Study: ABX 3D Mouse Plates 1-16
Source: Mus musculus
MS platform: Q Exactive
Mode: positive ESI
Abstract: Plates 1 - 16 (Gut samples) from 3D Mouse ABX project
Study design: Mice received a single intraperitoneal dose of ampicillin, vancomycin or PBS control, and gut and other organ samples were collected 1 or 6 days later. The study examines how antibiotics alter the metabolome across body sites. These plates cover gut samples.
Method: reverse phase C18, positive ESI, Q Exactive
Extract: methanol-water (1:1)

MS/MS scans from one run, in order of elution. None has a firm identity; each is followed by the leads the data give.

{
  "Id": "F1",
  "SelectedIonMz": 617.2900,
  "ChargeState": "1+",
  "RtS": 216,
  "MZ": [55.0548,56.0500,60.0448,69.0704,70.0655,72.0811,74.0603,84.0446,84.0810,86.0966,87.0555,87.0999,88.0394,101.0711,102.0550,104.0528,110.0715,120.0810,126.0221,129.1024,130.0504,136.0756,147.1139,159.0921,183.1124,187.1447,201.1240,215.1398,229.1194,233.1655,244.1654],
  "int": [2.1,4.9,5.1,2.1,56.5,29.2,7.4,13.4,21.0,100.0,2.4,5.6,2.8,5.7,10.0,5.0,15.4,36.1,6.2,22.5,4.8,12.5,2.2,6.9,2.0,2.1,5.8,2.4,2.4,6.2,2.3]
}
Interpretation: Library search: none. No formula scored well. Fragments with one fitting formula: 159.0921 C10H11N2+, 136.0756 C8H10NO+, 120.0810 C8H10N+, 110.0715 C5H8N3+, 102.0550 C4H8NO2+, 101.0711 C4H9N2O+, 86.0966 C5H12N+, 84.0810 C5H10N+, 84.0446 C4H6NO+, 74.0603 C3H8NO+, 72.0811 C4H10N+, 70.0655 C4H8N+, 60.0448 C2H6NO+.

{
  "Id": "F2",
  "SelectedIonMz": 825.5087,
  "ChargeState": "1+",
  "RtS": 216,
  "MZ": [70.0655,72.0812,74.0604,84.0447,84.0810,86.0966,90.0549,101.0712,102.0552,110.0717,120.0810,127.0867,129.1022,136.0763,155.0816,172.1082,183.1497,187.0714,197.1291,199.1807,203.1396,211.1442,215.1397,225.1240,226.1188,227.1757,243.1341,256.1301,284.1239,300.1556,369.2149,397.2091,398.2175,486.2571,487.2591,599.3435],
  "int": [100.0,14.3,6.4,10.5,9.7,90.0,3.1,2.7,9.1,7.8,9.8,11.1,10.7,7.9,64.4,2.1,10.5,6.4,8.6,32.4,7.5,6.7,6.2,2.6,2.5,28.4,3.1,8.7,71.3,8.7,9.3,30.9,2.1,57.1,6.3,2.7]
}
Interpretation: Ion formula probably C39H69N8O11+.
Fragment ions: m/z 70.0655 C4H8N+; m/z 72.0812 C4H10N+; m/z 74.0604 C3H8NO+; m/z 84.0447 C4H6NO+; m/z 84.0810 C5H10N+; m/z 86.0966 C5H12N+; m/z 102.0552 C4H8NO2+; m/z 110.0717 C5H8N3+; m/z 120.0810 C8H10N+; m/z 127.0867 C6H11N2O+; m/z 136.0763 C8H10NO+; m/z 155.0816 C7H11N2O2+; m/z 183.1497 C10H19N2O+; m/z 187.0714 C7H11N2O4+; m/z 197.1291 C10H17N2O2+; m/z 199.1807 C11H23N2O+; m/z 203.1396 C9H19N2O3+; m/z 211.1442 C11H19N2O2+; m/z 215.1397 C10H19N2O3+; m/z 227.1757 C12H23N2O2+; m/z 284.1239 C12H18N3O5+; m/z 300.1556 C13H22N3O5+; m/z 486.2571 C21H36N5O8+

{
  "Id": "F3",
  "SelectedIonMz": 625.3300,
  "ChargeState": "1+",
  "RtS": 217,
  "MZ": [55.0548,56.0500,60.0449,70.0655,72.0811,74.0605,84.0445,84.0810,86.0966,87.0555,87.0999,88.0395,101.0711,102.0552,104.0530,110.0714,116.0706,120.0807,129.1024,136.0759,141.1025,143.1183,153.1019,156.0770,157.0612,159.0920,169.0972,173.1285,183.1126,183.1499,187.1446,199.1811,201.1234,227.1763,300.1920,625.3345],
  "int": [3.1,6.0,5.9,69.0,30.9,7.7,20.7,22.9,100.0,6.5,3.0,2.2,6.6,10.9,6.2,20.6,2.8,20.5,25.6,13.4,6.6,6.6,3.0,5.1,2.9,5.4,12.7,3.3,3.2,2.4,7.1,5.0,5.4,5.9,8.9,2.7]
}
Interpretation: Ion formula probably C30H46N6NaO7+. Another ion of the same compound would help confirm this.
Fragment ions: m/z 56.0500 C3H6N+; m/z 60.0449 C2H6NO+; m/z 70.0655 C4H8N+; m/z 72.0811 C4H10N+; m/z 74.0605 C3H8NO+; m/z 84.0445 C4H6NO+; m/z 84.0810 C5H10N+; m/z 86.0966 C5H12N+; m/z 87.0555 C3H7N2O+; m/z 101.0711 C4H9N2O+; m/z 102.0552 C4H8NO2+; m/z 110.0714 C5H8N3+; m/z 120.0807 C8H10N+; m/z 136.0759 C8H10NO+; m/z 141.1025 C7H13N2O+; m/z 143.1183 C7H15N2O+; m/z 156.0770 C6H10N3O2+; m/z 159.0920 C10H11N2+; m/z 169.0972 C8H13N2O2+; m/z 187.1446 C9H19N2O2+; m/z 199.1811 C11H23N2O+; m/z 201.1234 C9H17N2O3+; m/z 227.1763 C12H23N2O2+; m/z 300.1920 C14H26N3O4+; m/z 625.3345 C30H46N6NaO7+ precursor
